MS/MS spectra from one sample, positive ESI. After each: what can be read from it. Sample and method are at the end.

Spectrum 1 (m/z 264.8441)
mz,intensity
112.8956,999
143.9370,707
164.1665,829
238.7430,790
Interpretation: Reads as inorganic or metal-containing ion. tR 8.1 min. CE 50.

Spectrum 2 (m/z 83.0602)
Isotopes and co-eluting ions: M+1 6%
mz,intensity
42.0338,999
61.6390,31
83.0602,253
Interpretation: Composition C4H7N2+; not identified further. A better scan would help confirm this. tR 8.1 min. CE 50.

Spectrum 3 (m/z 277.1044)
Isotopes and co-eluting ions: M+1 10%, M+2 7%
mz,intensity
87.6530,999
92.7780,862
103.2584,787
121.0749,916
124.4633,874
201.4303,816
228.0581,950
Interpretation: Ion formula probably C10H22KO6+. Another ion of the same compound would help confirm this. Some main peaks are unassigned, so the spectrum may be mixed. tR 8.1 min. CE 50.

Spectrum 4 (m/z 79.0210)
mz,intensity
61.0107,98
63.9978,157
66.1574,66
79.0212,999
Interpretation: [M+H]+ of C2H6OS, probably Dimethyl sulfoxide, C[S+](C)[O-]. tR 8.1 min. CE 50.
Structure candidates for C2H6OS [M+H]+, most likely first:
Dimethyl sulfoxide, C[S+](C)[O-] (90%)
something else (10%)

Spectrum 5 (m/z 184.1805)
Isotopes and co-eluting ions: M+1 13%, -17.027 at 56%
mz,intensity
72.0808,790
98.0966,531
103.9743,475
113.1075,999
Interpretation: C10H22N3+; most likely C10H21N3 as [M+H]+. No structure assigned. tR 8.1 min. CE 50.
Structure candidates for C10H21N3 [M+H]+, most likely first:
N-(2-piperazin-2-ylethyl)butan-2-imine, CCC(C)=NCCC1CNCCN1 (15%)
1-(2-pyrrolidin-1-ylethyl)piperazine, C1CCN(CCN2CCNCC2)C1 (3%)
something else (82%)

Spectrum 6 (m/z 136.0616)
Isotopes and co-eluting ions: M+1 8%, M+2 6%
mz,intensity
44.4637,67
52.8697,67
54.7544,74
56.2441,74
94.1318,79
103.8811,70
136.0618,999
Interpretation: Composition C5H6N5+; not identified further. A better scan would help confirm this. tR 8.1 min. CE 50.

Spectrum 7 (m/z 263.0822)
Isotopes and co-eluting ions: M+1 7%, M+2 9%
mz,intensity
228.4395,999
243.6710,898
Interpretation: Ion formula probably C8H20KN2O3S+. Another ion of the same compound would help confirm this. Some main peaks are unassigned, so the spectrum may be mixed. tR 8.1 min. CE 50.

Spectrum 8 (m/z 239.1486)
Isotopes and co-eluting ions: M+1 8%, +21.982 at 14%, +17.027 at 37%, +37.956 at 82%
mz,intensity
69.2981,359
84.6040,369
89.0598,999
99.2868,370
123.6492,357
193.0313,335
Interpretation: Composition C10H23O6+; not identified further. A better scan would help confirm this. Some main peaks are unassigned, so the spectrum may be mixed. tR 8.1 min. CE 50.

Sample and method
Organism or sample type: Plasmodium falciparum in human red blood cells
MS platform: Thermo Orbitrap Exploris 240
Sample: dose: 41 µM; health: infected; strain: PfD7-GFP; time: 8 h; material: red blood cells; chromatography: HILIC; Atlantis Premier BEH Z-HILIC (100 x 2.1mm, 1.7um)
Data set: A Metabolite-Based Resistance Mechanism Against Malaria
